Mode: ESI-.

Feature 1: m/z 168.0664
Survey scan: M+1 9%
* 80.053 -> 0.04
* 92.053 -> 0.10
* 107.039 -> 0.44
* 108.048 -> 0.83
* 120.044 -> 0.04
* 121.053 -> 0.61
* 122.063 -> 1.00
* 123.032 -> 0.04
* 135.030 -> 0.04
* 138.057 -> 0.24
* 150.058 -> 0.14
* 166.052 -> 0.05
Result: Ion formula C8H10NO3-; adduct and structure open. Another ion of the same compound would help confirm this. Retention time: 102 s.

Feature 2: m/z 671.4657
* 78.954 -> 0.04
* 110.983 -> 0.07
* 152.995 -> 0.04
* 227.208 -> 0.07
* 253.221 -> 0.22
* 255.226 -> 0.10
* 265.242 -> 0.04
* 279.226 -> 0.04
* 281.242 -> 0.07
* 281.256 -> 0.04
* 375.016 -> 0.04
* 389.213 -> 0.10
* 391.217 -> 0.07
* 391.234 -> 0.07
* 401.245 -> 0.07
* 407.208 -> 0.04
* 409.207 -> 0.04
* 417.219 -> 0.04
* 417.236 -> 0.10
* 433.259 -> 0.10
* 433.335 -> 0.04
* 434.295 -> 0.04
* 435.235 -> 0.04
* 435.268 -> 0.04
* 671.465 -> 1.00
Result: Ion formula C37H68O8P-; adduct and structure open. Retention time: 100 s.

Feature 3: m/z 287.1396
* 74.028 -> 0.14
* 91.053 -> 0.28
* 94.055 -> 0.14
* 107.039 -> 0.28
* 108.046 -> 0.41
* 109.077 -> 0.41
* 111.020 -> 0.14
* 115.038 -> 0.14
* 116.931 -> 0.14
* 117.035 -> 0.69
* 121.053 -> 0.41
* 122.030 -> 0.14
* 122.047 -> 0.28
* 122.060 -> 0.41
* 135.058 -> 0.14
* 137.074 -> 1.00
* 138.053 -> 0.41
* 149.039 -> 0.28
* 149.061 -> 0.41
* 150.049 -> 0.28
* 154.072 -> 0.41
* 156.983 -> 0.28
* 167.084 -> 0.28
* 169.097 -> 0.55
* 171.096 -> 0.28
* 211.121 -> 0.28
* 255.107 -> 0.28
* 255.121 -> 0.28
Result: Tentative composition C16H19N2O3-. Retention time: 102 s.

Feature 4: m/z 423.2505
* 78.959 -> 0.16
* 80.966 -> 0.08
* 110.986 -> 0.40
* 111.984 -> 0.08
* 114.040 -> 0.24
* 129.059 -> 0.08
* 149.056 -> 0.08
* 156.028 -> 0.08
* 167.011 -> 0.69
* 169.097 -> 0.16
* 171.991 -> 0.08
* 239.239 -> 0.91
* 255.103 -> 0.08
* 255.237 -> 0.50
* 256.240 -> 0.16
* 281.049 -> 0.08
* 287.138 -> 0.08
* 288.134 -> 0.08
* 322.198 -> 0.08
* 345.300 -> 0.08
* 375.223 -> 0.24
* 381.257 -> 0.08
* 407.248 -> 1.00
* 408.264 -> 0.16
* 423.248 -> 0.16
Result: Ion C20H40O7P-, likely [M-H]- of C20H41O7P; structure open. Retention time: 105 s.

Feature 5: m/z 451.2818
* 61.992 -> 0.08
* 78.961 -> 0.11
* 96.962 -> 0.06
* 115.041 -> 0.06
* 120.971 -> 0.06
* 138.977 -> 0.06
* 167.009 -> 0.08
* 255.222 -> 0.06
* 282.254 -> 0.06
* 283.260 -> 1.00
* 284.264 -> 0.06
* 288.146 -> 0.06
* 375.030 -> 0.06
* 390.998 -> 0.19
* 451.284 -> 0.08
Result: Ion formula C22H44O7P-; adduct and structure open. Retention time: 104 s.

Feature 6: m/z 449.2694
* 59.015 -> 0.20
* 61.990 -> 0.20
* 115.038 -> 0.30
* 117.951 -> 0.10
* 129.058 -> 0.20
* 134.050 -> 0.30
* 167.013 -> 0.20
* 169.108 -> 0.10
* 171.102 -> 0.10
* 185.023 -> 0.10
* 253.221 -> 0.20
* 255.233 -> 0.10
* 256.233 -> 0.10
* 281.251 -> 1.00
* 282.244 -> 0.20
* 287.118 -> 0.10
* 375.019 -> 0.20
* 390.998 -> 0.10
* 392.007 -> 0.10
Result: Tentative composition C22H42O7P-. This scan alone may not settle the call. Retention time: 100 s.

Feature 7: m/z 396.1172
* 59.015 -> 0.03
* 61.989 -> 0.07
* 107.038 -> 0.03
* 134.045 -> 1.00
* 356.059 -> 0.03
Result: Candidate ion formulas, none certain: C13H23N3O9P- 0.34. Retention time: 99 s.

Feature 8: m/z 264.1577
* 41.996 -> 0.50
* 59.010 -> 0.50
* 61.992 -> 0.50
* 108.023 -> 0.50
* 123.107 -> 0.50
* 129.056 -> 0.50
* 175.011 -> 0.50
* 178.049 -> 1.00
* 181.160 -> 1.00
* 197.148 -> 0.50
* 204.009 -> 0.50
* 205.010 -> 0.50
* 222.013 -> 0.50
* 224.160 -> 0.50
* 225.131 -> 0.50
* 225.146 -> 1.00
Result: Tentative composition C13H23NNaO3-. Another ion of the same compound would help confirm this. Some main peaks are unassigned, so the spectrum may be mixed. Retention time: 101 s.

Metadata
Organism: Homo sapiens
Mass spectrometer: ABI Sciex 6600 TripleTOF
Sample metadata: strain: PLC/PRF/5 (PLC) hepatocellular carcinoma cell line; material: Cultured cells; genotype: wild type; chromatography: HILIC; ACQUITY UPLC BEH Amide (100 x 2.1mm,1.7um)
Dataset: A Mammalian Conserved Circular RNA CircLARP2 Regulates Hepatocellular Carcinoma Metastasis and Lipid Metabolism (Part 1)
